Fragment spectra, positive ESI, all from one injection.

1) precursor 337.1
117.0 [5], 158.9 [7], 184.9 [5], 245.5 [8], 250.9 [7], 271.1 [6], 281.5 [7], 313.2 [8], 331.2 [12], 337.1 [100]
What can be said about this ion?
Ion formula C18H18NaO5+; adduct and structure open. Another ion of the same compound would help confirm this. Elutes at 79 s.

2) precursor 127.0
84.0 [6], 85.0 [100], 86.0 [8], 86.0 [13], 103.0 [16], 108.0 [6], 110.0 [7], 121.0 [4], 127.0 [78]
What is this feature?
Best ion formula, uncertain: C6H7O3+. A better scan would help confirm this. Elutes at 86 s.

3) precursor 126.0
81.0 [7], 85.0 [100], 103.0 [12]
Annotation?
Reads as inorganic or metal-containing ion. A better scan would help confirm this. Elutes at 117 s.

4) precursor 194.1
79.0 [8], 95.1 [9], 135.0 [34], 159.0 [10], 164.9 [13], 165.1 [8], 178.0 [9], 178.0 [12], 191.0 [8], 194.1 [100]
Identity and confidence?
Best ion formula, uncertain: C11H16NO2+. A better scan would help confirm this. Elutes at 204 s.

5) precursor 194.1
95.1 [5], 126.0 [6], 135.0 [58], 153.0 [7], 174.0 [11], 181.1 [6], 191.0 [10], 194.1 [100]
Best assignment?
Best ion formula, uncertain: C11H16NO2+. A better scan would help confirm this. Elutes at 96 s.

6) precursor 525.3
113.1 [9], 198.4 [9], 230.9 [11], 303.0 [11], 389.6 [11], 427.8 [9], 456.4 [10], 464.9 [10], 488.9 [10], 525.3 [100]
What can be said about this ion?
Best ion formula, uncertain: C22H46NaO12+. Another ion of the same compound would help confirm this. Elutes at 159 s.

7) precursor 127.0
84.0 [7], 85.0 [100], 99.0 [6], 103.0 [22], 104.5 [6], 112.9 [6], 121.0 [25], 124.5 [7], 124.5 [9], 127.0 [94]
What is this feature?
Best ion formula, uncertain: C6H7O3+. A better scan would help confirm this. Elutes at 49 s.

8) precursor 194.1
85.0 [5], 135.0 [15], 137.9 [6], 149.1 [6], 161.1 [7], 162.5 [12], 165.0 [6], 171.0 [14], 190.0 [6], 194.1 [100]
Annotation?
Best ion formula, uncertain: C11H16NO2+. A better scan would help confirm this. Elutes at 102 s.

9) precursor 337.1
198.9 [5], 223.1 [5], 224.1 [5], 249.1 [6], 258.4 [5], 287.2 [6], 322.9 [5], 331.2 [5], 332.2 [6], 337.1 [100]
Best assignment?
Best ion formula, uncertain: C18H18NaO5+. Another ion of the same compound would help confirm this. Elutes at 166 s.

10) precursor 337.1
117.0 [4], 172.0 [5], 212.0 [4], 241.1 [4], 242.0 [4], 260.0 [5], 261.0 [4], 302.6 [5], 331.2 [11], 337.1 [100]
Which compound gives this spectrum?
Ion formula C18H18NaO5+; adduct and structure open. Another ion of the same compound would help confirm this. Elutes at 103 s.

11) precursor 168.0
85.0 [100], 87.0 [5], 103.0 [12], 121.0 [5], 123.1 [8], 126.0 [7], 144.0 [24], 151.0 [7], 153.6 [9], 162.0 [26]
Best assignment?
Reads as inorganic or metal-containing ion. A better scan would help confirm this. Elutes at 78 s.

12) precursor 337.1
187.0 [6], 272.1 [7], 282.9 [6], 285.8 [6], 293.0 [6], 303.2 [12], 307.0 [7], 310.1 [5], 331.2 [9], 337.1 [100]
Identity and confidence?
Ion formula C18H18NaO5+; adduct and structure open. Another ion of the same compound would help confirm this. Elutes at 36 s.

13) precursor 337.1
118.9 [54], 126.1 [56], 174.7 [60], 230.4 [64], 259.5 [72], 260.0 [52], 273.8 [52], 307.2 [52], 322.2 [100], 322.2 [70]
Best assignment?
Best ion formula, uncertain: C22H13N2O2+. Possibly formed in the source. Elutes at 171 s.

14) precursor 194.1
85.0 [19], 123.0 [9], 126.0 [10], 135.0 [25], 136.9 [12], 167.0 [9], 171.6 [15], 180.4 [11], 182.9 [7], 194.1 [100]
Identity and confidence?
Ion formula C11H16NO2+; adduct and structure open. A better scan would help confirm this. Elutes at 33 s.

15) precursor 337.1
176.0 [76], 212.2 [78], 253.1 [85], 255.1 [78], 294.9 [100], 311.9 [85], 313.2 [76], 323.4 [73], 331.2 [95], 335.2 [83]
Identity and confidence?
Best ion formula, uncertain: C17H18N2NaO4+. Another ion of the same compound would help confirm this. Elutes at 202 s.

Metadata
Instrument: impact
Study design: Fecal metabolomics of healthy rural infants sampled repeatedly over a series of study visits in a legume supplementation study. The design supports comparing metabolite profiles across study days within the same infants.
Run type: blank
Method: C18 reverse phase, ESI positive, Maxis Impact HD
Study: Malawi Legume Study
